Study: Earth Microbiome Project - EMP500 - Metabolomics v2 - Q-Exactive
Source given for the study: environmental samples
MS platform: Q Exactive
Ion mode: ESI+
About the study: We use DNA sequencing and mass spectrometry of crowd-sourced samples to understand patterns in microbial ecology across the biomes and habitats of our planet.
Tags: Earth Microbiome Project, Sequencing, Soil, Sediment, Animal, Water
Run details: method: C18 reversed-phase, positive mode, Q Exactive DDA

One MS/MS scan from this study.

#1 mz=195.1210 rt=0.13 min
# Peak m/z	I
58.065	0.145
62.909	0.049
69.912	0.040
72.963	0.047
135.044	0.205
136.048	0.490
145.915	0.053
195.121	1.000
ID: Tentative composition C11H16NO2+. What was isolated is the M+1 isotope of that ion.
